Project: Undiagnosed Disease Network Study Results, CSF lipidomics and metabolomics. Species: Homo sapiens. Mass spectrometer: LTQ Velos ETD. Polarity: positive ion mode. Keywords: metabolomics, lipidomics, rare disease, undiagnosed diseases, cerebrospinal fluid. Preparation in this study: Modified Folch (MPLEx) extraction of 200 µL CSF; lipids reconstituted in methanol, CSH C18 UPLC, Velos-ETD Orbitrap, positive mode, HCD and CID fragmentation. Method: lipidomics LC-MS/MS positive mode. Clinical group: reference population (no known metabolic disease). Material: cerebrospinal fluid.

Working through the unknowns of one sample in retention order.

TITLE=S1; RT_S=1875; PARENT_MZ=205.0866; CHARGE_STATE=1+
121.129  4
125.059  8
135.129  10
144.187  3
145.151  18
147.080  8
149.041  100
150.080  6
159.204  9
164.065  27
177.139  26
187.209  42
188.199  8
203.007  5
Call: Tentative composition C12H13O3+. A better scan would help confirm this. Much of the strong signal is not assigned to this ion.

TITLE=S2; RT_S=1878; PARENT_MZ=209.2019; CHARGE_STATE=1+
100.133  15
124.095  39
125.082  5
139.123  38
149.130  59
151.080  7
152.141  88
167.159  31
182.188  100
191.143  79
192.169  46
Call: Tentative composition C13H25N2+. A better scan would help confirm this.

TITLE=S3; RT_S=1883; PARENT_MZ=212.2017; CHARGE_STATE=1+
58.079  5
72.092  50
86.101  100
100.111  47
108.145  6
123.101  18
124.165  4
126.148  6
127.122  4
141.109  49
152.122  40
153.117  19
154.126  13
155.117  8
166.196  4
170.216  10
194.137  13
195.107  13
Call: Tentative composition C13H26NO+.

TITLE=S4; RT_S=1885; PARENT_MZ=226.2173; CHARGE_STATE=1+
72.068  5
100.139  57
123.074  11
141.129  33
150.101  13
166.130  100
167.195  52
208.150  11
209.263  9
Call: Tentative composition C14H28NO+. A better scan would help confirm this.

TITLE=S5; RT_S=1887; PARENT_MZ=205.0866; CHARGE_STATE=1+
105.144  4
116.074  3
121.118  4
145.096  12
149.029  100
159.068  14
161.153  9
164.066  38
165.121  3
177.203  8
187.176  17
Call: Tentative composition C12H13O3+. A better scan would help confirm this. Much of the strong signal is not assigned to this ion.

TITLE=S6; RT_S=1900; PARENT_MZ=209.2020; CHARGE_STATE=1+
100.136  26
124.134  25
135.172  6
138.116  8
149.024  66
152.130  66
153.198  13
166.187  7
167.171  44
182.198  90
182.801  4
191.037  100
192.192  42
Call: Tentative composition C13H25N2+. A better scan would help confirm this.

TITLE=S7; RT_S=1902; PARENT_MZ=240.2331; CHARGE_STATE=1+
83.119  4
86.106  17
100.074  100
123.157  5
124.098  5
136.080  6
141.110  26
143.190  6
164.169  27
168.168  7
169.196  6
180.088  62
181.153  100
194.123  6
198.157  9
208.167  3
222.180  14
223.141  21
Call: Tentative composition C15H30NO+. A better scan would help confirm this.

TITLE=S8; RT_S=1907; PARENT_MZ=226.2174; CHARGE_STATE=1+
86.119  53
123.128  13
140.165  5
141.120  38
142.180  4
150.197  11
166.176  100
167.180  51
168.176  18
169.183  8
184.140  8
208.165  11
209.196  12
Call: Small ions: 168.176 C11H22N+, 167.180 C12H23+.

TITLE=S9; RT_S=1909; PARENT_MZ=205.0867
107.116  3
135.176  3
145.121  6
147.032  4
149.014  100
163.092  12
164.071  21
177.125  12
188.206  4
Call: Tentative composition C12H13O3+. A better scan would help confirm this. Much of the strong signal is not assigned to this ion.

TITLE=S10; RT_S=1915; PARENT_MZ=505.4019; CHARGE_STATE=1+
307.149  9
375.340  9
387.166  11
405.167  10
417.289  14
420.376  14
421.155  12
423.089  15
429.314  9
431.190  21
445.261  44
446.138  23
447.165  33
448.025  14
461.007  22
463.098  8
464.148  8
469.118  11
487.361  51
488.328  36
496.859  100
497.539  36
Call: Tentative composition C30H53N2O4+. A better scan would help confirm this.

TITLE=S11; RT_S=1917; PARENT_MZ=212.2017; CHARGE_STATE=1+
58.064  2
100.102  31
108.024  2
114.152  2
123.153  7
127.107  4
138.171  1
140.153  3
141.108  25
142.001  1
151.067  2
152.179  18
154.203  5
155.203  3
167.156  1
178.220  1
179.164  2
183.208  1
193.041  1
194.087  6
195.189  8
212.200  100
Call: Tentative composition C13H26NO+.

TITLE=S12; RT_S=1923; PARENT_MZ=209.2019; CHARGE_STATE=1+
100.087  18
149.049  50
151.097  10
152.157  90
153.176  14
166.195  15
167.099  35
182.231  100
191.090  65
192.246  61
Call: Neutral losses: HNCO to 166.195.

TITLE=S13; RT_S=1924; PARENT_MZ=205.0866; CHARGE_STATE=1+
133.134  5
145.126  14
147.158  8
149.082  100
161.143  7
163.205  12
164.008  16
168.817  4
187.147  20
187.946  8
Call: Tentative composition C12H13O3+. A better scan would help confirm this. Much of the strong signal is not assigned to this ion.

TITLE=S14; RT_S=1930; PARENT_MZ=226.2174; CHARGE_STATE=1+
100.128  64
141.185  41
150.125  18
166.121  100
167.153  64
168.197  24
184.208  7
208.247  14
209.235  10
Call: Tentative composition C14H28NO+. A better scan would help confirm this.

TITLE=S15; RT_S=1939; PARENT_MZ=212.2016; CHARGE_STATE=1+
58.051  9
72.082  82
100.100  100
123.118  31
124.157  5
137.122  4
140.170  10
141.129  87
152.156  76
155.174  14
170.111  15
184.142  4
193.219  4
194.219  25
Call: Tentative composition C13H26NO+.

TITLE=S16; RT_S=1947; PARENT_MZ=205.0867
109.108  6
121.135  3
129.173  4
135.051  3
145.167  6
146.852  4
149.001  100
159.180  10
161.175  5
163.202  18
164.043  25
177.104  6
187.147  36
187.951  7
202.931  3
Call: Tentative composition C12H13O3+. A better scan would help confirm this. Much of the strong signal is not assigned to this ion.

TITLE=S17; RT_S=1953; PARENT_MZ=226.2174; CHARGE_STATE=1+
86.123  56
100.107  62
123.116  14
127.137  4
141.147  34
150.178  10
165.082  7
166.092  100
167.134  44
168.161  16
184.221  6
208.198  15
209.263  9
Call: Tentative composition C14H28NO+. A better scan would help confirm this.

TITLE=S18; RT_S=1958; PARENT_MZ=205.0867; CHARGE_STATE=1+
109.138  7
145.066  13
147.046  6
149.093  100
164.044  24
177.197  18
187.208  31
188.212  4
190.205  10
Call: Tentative composition C12H13O3+. A better scan would help confirm this. Much of the strong signal is not assigned to this ion.

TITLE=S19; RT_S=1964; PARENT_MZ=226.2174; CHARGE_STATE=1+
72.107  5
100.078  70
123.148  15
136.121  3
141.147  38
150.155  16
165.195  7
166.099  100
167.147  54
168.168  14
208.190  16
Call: Tentative composition C14H28NO+. A better scan would help confirm this.

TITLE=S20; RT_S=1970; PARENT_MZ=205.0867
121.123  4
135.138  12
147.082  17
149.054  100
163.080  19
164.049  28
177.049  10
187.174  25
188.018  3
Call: Tentative composition C12H13O3+. A better scan would help confirm this. Much of the strong signal is not assigned to this ion.

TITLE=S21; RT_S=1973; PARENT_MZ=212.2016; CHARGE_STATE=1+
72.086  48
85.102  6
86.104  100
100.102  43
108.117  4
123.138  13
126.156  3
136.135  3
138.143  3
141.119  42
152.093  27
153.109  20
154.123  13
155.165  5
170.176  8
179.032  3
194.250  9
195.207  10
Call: Tentative composition C13H26NO+. Much of the strong signal is not assigned to this ion.

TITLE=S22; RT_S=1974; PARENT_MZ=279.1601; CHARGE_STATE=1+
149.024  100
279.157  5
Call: Likely formula C16H22O4 ([M+H]+, ion C16H23O4+). Confidence 0.83.
Peak assignments: 149.024 C8H5O3+
Chance of each structure for C16H22O4 [M+H]+: 30% Dibutyl phthalate, CCCCOC(=O)c1ccccc1C(=O)OCCCC; 7% Octyl hydrogen phthalate, CCCCCCCCOC(=O)c1ccccc1C(=O)O; 7% Diisobutyl phthalate, CC(C)COC(=O)c1ccccc1C(=O)OCC(C)C; 56% something else
